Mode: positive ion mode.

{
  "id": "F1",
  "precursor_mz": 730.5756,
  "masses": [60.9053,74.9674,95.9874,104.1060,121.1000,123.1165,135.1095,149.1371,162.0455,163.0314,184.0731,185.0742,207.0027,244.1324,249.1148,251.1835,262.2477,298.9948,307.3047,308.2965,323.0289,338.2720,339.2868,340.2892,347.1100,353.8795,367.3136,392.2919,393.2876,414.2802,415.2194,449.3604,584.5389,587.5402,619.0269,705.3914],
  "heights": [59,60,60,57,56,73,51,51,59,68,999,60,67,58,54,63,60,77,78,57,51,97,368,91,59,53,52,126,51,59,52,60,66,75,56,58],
  "assignment": ["","","","C5H14NO+","","C9H15+","","","","","","","","","","","","","","C20H38NO+","","","C21H39O3+","","","","","","","","","C28H49O4+","C39H70NO2+","C39H71O3+","",""]
}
Tentative composition C41H81NO7P+. Class: Glycerophospholipids. (p = 0.74). RT 1.5 min.

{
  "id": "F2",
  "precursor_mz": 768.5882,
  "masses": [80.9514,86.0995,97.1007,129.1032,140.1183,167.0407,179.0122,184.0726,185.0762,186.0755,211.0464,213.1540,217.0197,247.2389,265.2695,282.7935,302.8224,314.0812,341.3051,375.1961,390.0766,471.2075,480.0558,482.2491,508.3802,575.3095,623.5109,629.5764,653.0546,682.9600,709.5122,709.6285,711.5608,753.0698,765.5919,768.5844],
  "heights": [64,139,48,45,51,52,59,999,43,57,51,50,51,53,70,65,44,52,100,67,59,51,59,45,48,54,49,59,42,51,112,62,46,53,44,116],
  "assignment": ["","","C7H13+","","","","","","","","","","","","","","","","C21H41O3+","","","","","","","","","","","","C41H74O7P+","","","","","C44H83NO7P+ precursor"]
}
Likely formula C44H82NO7P ([M+H]+, ion C44H83NO7P+). Class: Glycerophospholipids. (p = 0.79). RT 1.5 min.

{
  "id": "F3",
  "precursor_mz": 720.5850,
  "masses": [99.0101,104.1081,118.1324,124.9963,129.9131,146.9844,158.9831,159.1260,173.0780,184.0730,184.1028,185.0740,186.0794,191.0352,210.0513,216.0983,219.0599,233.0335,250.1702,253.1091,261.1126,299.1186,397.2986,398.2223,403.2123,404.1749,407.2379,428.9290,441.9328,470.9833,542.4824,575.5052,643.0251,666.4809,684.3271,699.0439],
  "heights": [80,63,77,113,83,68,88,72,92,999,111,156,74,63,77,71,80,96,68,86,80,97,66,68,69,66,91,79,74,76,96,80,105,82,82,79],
  "assignment": ["","C5H14NO+","","","","","C5H4O4P+","","","","","","","","C6H13NO5P+","C6H19NO5P+","","","","","","","","","","","","","","","","C37H67O4+","","","",""]
}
Likely the lipid PC O-32:0 (C40H82NO7P, [M+H]+). (p = 0.74). RT 1.5 min.

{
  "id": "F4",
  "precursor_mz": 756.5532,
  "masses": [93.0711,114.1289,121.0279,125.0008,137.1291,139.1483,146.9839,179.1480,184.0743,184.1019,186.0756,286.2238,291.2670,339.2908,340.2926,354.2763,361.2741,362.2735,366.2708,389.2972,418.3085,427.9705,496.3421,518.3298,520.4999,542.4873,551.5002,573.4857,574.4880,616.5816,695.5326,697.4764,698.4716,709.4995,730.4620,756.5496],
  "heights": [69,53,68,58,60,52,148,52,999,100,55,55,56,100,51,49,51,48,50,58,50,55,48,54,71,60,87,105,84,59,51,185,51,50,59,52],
  "assignment": ["","","C7H5O2+","C2H6O4P+","","C10H19+","","","","","C8H12NO4+","","C20H35O+","C21H39O3+","","C17H41NO4P+","C23H37O3+","","","","C22H45NO4P+","","C24H51NO7P+","","","","C35H67O4+","C37H65O4+","","","","C39H70O8P+","C38H69NO8P+","","","C42H79NO8P+ precursor"]
}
Likely the lipid PC 34:3 (C42H78NO8P, [M+H]+). (p = 0.83). RT 1.6 min.

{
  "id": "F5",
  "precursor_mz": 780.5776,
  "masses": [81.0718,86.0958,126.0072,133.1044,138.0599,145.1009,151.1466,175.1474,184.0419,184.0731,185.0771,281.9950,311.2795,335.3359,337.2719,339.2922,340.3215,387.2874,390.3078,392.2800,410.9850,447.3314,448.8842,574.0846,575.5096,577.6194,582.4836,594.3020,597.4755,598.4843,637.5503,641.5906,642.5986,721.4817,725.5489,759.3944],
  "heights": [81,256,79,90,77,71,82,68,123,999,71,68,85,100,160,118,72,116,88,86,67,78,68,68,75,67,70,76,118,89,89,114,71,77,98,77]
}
Not annotated. RT 1.9 min.

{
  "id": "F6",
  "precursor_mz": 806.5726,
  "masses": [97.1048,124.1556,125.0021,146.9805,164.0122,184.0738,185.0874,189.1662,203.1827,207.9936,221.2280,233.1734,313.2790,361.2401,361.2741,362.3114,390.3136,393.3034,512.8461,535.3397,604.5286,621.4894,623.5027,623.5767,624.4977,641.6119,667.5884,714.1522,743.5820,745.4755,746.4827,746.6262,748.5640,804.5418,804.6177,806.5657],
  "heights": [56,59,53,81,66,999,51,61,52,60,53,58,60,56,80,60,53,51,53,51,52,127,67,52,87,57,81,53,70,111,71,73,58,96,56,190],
  "assignment": ["","","","","","","","","","","","C12H25O4+","","","C23H37O3+","","","","","C27H52O8P+","C38H70NO4+","","","C43H75O2+","","","","","","","","","C44H79NO6P+","","","C46H81NO8P+ precursor"]
}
Likely formula C46H80NO8P ([M+H]+, ion C46H81NO8P+). Class: Glycerophospholipids. (p = 0.74). RT 2.3 min.

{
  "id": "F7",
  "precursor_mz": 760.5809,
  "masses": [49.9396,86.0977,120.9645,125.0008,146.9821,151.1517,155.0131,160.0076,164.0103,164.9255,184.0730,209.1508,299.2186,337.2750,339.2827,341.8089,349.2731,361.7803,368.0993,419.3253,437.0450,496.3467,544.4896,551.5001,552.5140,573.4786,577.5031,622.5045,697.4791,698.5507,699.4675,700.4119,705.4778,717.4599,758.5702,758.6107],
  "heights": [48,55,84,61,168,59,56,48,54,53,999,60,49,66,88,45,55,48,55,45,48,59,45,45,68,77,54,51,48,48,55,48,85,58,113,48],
  "assignment": ["","","","C2H6O4P+","","","","","C4H7NO4P+","","","","","C21H37O3+","","","C22H37O3+","","","","","","C32H66NO5+","C35H67O4+","","","","","","C40H77NO6P+","","","","","",""]
}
Likely the lipid PC 34:1 (C42H82NO8P, [M+H]+). (p = 0.74). RT 2.6 min.

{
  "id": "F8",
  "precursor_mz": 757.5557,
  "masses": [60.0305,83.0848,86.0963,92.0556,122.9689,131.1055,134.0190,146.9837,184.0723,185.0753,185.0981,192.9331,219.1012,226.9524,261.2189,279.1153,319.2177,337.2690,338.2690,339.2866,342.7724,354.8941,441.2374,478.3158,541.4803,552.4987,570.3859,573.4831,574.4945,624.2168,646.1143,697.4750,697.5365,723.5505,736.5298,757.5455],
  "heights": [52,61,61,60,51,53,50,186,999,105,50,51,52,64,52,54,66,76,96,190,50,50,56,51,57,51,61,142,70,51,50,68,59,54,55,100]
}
No confident match or formula. RT 2.6 min.

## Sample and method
MS platform: maXis
This injection: run type: blank; method: C18 reversed-phase, positive ESI, maXis qTOF
Project: Cross Sectional CF Sputum Samples
